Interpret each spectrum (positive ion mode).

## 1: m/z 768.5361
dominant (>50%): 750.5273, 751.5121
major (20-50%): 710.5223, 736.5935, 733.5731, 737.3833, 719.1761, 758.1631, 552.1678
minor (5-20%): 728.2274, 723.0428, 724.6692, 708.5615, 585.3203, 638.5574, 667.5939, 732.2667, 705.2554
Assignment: Mass differences fit NH3 to 751.5121, H2O to 750.5273. No confident formula. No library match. RT 9.5 min.

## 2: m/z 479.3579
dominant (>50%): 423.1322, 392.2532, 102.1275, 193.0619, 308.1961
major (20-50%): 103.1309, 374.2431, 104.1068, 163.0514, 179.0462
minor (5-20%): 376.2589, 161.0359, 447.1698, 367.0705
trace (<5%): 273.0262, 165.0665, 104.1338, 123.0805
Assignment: Low-mass fragments fit 104.1068 C5H14NO+, 102.1275 C6H16N+. No confident formula. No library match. RT 9.6 min.

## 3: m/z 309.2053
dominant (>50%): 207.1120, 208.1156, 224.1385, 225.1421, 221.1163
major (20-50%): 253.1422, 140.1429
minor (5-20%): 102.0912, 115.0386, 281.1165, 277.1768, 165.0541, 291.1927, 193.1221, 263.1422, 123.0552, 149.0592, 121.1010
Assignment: Mass differences fit C4H8 to 253.1422. Low-mass fragments fit 140.1429 C9H18N+, 121.1010 C9H13+, 115.0386 C5H7O3+, 102.0912 C5H12NO+. No confident formula. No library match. RT 9.7 min.

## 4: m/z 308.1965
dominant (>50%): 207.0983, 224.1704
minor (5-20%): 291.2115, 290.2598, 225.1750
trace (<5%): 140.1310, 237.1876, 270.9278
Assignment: Composition C16H26N3O3+; not identified further. This scan alone may not settle the call. Much of the strong signal is not assigned to this ion. RT 9.8 min.

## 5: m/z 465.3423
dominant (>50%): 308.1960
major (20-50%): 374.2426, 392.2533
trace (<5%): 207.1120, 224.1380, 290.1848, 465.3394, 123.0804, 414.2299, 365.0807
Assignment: Ranked ion formulas (unconfirmed): C25H45N4O4+ (score 0.46, explains 93%). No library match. RT 9.9 min.

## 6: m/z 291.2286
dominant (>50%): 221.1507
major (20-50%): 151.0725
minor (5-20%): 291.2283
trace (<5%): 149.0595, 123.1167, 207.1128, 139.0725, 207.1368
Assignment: Ranked ion formulas (unconfirmed): C17H32NaO2+ (score 0.10, explains 89%). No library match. RT 10.1 min.

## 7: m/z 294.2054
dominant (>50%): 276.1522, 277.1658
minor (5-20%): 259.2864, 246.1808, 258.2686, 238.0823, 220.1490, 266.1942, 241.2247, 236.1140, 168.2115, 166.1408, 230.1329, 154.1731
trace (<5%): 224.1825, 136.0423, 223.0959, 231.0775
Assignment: Ion formula probably C17H28NO3+. Much of the strong signal is not assigned to this ion. RT 10.2 min.

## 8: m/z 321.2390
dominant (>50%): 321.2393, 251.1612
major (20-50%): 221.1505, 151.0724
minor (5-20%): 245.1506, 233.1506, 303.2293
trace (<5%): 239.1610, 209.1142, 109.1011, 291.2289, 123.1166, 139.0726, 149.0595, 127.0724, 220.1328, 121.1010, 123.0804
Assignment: Ion formula probably C18H34NaO3+. This spectrum alone may not be enough to confirm it. Estimated probability 0.68. RT 10.2 min.
Assigned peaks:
- 151.0724 = C7H12NaO2+
- 209.1142 = C10H18NaO3+
- 221.1505 = C12H22NaO2+
- 233.1506 = C13H22NaO2+
- 239.1610 = C12H24NaO3+
- 251.1612 = C13H24NaO3+
- 303.2293 = C18H32NaO2+
- 321.2393 = C18H34NaO3+ precursor

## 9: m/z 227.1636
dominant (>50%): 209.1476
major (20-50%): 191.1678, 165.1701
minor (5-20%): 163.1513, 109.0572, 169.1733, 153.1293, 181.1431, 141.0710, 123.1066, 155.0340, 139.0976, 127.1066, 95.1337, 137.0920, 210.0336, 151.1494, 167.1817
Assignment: Composition C13H23O3+; not identified further. This scan alone may not settle the call. Much of the strong signal is not assigned to this ion. RT 10.3 min.

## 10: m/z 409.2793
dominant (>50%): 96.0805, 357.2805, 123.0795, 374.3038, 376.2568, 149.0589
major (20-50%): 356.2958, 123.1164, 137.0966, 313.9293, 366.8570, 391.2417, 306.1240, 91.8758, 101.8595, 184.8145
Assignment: Ion formula probably C21H37N4O4+. Another ion of the same compound would help confirm this. RT 10.4 min.

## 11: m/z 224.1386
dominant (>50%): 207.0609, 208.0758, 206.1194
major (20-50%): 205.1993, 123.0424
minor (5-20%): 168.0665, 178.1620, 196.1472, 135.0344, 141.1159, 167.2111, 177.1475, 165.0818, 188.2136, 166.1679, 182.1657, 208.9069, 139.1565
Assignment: Composition C11H18N3O2+; not identified further. This scan alone may not settle the call. Much of the strong signal is not assigned to this ion. RT 10.6 min.

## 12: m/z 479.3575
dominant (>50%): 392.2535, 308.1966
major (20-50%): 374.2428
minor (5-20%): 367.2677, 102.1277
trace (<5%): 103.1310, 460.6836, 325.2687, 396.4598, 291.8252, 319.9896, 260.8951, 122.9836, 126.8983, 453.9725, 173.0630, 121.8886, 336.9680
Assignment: Low-mass fragments fit 102.1277 C6H16N+. Ranked ion formulas (unconfirmed): C26H47N4O4+ (score 0.22, explains 56%). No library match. RT 10.7 min.

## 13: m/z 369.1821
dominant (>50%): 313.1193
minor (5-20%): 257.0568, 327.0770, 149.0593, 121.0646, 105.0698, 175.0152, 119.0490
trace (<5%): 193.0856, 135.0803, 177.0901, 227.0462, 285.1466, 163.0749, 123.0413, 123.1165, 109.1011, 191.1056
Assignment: Mass differences fit C4H8 to 313.1193. Low-mass fragments fit 121.0646 C8H9O+, 105.0698 C8H9+. Ranked ion formulas (unconfirmed): C19H30O5P+ (score 0.34, explains 90%). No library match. RT 11.0 min.

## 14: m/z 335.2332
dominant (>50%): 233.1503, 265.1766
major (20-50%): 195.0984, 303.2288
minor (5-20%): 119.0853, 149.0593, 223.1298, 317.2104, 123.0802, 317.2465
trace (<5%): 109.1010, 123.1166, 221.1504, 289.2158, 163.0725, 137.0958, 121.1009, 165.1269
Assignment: Low-mass fragments fit 123.0802 C8H11O+, 119.0853 C9H11+. No confident formula. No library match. RT 11.5 min.

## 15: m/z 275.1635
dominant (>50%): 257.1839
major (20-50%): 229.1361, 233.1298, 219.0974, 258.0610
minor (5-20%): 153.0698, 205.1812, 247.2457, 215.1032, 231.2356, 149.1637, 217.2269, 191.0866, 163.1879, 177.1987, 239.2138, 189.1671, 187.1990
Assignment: Ion formula probably C17H23O3+. This scan alone may not settle the call. Much of the strong signal is not assigned to this ion. RT 11.6 min.

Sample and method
Sample origin: Homo sapiens
Instrument: LTQ Orbitrap Velos
Method: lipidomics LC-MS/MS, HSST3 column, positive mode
Time: 24 h
Material: primary lung fibroblasts
Treatment: mock infection (control)
Study: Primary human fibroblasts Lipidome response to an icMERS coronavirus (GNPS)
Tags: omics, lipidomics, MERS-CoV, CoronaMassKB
